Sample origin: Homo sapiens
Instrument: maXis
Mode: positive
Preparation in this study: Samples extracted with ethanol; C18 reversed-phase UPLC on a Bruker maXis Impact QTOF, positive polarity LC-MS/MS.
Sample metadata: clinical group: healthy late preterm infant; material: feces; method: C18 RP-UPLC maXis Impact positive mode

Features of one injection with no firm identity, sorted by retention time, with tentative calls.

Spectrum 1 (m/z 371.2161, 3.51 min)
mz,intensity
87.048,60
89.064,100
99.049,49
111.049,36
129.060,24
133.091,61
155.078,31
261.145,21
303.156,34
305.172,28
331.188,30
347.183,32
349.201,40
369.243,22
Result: Mass differences fit C5H8 to 303.156. No confident formula. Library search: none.

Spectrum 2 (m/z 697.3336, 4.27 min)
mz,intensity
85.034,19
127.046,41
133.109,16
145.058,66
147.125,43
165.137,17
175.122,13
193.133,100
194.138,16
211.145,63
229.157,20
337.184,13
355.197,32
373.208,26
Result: Low-mass fragments fit 147.125 C5H15N4O+. Candidate ion formulas, none certain: C39H43F2N6O4+ 0.13. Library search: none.

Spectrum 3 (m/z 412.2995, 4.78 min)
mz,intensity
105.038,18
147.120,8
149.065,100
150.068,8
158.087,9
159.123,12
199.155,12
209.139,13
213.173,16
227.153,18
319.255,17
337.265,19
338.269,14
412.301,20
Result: Candidate ion formulas, none certain: C22H42N3O2S+ 0.10. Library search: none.

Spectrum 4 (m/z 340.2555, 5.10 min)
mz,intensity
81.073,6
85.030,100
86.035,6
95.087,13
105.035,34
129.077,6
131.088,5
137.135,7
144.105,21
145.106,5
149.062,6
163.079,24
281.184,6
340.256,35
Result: Low-mass fragments fit 137.135 C10H17+, 95.087 C7H11+, 85.030 C4H5O2+. No confident formula. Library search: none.

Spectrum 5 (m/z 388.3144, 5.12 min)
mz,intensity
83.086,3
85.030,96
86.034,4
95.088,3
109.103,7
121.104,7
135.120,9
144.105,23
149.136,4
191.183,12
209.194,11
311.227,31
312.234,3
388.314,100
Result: Low-mass fragments fit 121.104 C9H13+, 109.103 C8H13+, 85.030 C4H5O2+. No confident formula. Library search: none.

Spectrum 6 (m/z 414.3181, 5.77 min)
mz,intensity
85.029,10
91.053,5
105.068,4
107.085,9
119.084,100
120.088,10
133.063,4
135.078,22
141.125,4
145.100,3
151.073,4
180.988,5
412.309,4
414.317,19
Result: Ion formula probably C23H44NO5+. Confidence 0.88.
Fragment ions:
- 119.084 = C9H11+
- 107.085 = C8H11+
- 91.053 = C7H7+
- 85.029 = C4H5O2+

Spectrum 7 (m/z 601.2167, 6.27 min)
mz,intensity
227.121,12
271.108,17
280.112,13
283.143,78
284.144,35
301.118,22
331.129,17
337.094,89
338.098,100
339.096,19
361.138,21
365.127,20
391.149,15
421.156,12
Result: Mass differences fit C6H12O6 to 421.156. No confident formula. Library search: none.

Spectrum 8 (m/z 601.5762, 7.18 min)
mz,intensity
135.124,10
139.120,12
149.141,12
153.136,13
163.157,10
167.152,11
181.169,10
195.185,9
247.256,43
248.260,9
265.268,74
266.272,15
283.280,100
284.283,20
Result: Low-mass fragments fit 163.157 C6H19N4O+, 149.141 C5H17N4O+. No confident formula. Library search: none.

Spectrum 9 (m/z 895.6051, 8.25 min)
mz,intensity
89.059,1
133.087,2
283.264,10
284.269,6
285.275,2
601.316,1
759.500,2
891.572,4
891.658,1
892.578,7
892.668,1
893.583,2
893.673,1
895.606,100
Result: Tentatively CCCCCCCCCCCCCCCC(=O)OCCOCCOCCOCCOCCOCCOCCOCCOCCOCCOCCOCCOCCOCCO or a related isomer (C44H88O16, [M+Na]+). Confidence 0.60.
Ranked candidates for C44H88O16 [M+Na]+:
- 0.60 CCCCCCCCCCCCCCCC(=O)OCCOCCOCCOCCOCCOCCOCCOCCOCCOCCOCCOCCOCCOCCO
- 0.40 something else
Fragment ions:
- 895.606 = C44H88NaO16+ precursor
- 601.316 = C26H49O15+
- 283.264 = C18H35O2+
- 133.087 = C6H13O3+
- 89.059 = C4H9O2+

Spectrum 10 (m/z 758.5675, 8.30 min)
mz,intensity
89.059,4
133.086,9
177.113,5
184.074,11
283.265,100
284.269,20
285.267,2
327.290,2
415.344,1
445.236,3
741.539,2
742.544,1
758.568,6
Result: Likely CCCCCCCCCCCCCCCC(=O)OCCOCCOCCOCCOCCOCCOCCOCCOCCOCCOCCO or a close isomer (C38H76O13, [M+NH4]+). Class: Fatty Acyls. Confidence 0.71.
Ranked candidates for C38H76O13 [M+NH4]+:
- 0.71 CCCCCCCCCCCCCCCC(=O)OCCOCCOCCOCCOCCOCCOCCOCCOCCOCCOCCO
- 0.29 something else
Fragment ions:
- 758.568 = C38H80NO13+ precursor
- 283.265 = C18H35O2+
- 177.113 = C8H17O4+
- 133.086 = C6H13O3+
- 89.059 = C4H9O2+

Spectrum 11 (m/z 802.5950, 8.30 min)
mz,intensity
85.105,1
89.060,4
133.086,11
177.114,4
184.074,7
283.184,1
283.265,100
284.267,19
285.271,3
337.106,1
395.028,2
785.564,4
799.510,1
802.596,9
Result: Likely CCCCCCCCCCCCCCCC(=O)OCCOCCOCCOCCOCCOCCOCCOCCOCCOCCOCCOCCO or a close isomer (C40H80O14, [M+NH4]+). Class: Fatty Acyls. Confidence 0.71.
Ranked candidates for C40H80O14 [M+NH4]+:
- 0.71 CCCCCCCCCCCCCCCC(=O)OCCOCCOCCOCCOCCOCCOCCOCCOCCOCCOCCOCCO
- 0.29 something else
Fragment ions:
- 802.596 = C40H84NO14+ precursor
- 283.265 = C18H35O2+
- 177.114 = C8H17O4+
- 133.086 = C6H13O3+
- 89.060 = C4H9O2+

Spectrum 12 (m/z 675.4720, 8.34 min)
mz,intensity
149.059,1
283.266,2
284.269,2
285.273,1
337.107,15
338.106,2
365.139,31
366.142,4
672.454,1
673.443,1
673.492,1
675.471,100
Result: Ion formula probably C34H68NaO11+. This ion alone may not settle the call.
